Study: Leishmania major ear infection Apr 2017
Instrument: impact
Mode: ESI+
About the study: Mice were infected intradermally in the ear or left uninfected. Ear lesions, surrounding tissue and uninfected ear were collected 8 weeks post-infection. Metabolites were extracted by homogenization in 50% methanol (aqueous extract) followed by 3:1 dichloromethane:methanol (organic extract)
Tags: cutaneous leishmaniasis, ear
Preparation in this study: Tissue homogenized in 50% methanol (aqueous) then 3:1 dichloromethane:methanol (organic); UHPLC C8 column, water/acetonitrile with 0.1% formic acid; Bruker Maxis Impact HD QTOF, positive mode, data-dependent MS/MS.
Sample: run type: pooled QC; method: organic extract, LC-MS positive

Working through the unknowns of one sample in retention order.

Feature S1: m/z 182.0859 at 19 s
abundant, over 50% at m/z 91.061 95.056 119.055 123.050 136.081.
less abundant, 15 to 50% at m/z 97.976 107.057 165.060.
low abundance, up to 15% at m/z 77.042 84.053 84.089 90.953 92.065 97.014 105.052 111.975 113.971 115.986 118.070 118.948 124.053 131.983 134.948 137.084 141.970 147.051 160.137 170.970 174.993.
Precursor loses NH3 to 165.060, CH2O2 to 136.081.

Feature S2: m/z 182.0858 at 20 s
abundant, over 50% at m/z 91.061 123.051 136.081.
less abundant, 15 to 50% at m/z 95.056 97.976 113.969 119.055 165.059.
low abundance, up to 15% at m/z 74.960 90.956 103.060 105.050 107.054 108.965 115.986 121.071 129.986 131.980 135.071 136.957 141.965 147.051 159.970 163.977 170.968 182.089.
Precursor loses CH2O2 to 136.081, C2H5NO2 to 107.054.

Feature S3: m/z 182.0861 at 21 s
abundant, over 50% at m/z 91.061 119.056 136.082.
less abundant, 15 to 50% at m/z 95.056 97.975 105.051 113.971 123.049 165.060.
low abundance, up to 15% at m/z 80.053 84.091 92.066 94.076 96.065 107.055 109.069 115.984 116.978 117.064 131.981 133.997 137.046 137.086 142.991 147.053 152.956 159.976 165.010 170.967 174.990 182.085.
Precursor loses NH3 to 165.060, CH2O2 to 136.082, C2H5NO2 to 107.055.

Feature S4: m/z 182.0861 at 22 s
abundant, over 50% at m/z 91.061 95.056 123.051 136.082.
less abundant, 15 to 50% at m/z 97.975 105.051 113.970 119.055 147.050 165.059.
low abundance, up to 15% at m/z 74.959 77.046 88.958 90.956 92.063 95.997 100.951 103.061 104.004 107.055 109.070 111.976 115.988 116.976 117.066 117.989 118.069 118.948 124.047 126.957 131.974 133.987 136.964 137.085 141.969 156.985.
Precursor loses H2O + NH3 to 147.050, CH2O2 to 136.082, C2H5NO2 to 107.055.

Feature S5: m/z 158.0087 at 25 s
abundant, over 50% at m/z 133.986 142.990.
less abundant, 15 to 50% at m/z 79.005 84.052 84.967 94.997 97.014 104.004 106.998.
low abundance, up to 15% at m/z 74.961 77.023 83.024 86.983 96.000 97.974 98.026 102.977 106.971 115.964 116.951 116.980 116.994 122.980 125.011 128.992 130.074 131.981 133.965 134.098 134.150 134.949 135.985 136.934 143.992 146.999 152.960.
Unknown.

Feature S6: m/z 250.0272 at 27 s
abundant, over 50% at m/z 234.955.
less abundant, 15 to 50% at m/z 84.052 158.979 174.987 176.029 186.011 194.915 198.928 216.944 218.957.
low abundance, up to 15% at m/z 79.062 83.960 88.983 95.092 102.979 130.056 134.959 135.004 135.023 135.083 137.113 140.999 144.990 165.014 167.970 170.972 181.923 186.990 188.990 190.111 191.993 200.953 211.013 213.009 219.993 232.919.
Precursor loses C2H2O3 to 176.029.

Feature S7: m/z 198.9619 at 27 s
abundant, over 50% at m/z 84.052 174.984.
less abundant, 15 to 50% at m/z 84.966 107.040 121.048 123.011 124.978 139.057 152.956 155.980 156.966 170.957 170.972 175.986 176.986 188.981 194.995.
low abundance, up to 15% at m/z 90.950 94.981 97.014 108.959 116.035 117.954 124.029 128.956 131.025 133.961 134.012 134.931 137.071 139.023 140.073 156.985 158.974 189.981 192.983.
Precursor loses CH2O2 to 152.956.

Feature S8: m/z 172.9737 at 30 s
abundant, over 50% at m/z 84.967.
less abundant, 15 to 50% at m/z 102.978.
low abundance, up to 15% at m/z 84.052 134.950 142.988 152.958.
Reads as inorganic or metal-containing ion. Confidence 0.80.
